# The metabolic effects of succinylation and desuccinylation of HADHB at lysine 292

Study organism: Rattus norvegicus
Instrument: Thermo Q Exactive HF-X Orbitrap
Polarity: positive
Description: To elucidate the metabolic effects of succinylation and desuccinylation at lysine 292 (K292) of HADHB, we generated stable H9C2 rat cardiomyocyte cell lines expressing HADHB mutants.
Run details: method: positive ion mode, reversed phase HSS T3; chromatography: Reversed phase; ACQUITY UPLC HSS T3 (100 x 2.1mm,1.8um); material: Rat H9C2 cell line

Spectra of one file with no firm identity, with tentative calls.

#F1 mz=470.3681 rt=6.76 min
above 40% of base peak: 57.070 [C4H9+]; 71.086 [C5H11+]; 89.060 [C4H9O2+]
10-40%: 59.050 [C3H7O+]; 133.086 [C6H13O3+]
below 10%: 113.133; 177.113 [C8H17O4+]; 283.173
What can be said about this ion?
[M+NH4]+ of C23H48O8; a weak lead is CCCCCCCCCOCCOCCOCCOCCOCCOCCOCCO or something close to it. Likely class: Organooxygen compounds.
Candidates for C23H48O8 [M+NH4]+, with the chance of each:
  CCCCCCCCCOCCOCCOCCOCCOCCOCCOCCO (41%)
  CCC(C)CCCCCOCCOCCOCCOCCOCCOCCOCCO (in silico) (3%)
  CC(C)CCCCCCOCCOCCOCCOCCOCCOCCOCCO (in silico) (3%)
  not listed (53%)

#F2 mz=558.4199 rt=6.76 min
above 40% of base peak: 57.070 [C4H9+]; 71.086 [C5H11+]; 89.060 [C4H9O2+]
10-40%: 59.050 [C3H7O+]; 133.086 [C6H13O3+]; 256.263
below 10%: 69.070; 87.045 [C4H7O2+]; 88.076; 102.092; 104.107; 113.133; 177.113 [C8H17O4+]; 184.073
What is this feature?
[M+NH4]+ of C27H56O10; a weak lead is CCCCCCCCCOCCOCCOCCOCCOCCOCCOCCOCCOCCO or something close to it.
Candidates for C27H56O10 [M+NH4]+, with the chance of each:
  CCCCCCCCCOCCOCCOCCOCCOCCOCCOCCOCCOCCO (44%)
  not listed (56%)

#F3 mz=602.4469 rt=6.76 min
above 40% of base peak: 57.070 [C4H9+]; 71.086 [C5H11+]; 89.061 [C4H9O2+]; 133.086 [C6H13O3+]
10-40%: 59.050 [C3H7O+]
below 10%: 55.055; 67.055 [C5H7+]; 69.070 [C5H9+]; 81.070 [C6H9+]; 83.086 [C6H11+]; 87.045 [C4H7O2+]; 95.086 [C7H11+]; 97.102 [C7H13+]; 101.059 [C5H9O2+]; 113.133; 177.113 [C8H17O4+]; 300.287
What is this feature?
[M+NH4]+ of C29H60O11; best candidate, uncertain: CCCCCCCCCOCCOCCOCCOCCOCCOCCOCCOCCOCCOCCO.
Candidates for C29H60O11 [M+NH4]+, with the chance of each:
  CCCCCCCCCOCCOCCOCCOCCOCCOCCOCCOCCOCCOCCO (56%)
  not listed (44%)

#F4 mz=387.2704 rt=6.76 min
above 40% of base peak: 387.274 [precursor]
below 10%: 55.055 [C4H7+]; 57.034 [C3H5O+]; 67.055 [C5H7+]; 69.070 [C5H9+]; 79.055 [C6H7+]; 81.071 [C6H9+]; 91.054 [C7H7+]; 93.070 [C7H9+]; 95.086 [C7H11+]; 105.070 [C8H9+]; 107.086 [C8H11+]; 117.070 [C9H9+]; 119.085; 131.085
What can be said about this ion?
C19H40NaO6+; most likely C19H40O6 as [M+Na]+. No structure assigned. This ion alone may not settle the call.

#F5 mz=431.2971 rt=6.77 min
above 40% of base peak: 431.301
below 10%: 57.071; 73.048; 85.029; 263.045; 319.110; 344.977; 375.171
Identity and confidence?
The ion is C21H44NaO7+. This ion alone may not settle the call.

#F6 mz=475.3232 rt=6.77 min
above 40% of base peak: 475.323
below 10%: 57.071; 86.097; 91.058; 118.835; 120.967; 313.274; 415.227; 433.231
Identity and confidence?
Small ions: 86.097 C5H12N+, 57.071 C4H9+. Often a marker: 86.097 (leucine or isoleucine immonium); isomers are possible.

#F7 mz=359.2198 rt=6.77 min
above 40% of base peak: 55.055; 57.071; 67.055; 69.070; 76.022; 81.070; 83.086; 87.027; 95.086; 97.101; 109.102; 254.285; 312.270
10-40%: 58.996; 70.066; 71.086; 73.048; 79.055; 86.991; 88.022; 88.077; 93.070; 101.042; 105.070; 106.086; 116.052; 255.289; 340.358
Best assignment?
Small ions: 109.102 C8H13+, 106.086 C4H12NO2+, 97.101 C7H13+, 95.086 C7H11+, 93.070 C7H9+, 88.077 C4H10NO+, 83.086 C6H11+, 81.070 C6H9+, 79.055 C6H7+, 71.086 C5H11+, 70.066 C4H8N+, 69.070 C5H9+, 67.055 C5H7+, 57.071 C4H9+, 55.055 C4H7+. Often a marker: 70.066 (proline immonium); isomers are possible.

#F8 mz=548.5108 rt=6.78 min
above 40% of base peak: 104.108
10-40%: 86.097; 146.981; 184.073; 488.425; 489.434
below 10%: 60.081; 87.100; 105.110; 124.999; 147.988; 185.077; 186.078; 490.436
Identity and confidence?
Small ions: 104.108 C5H14NO+, 86.097 C5H12N+. Often a marker: 104.108 (choline); isomers are possible.
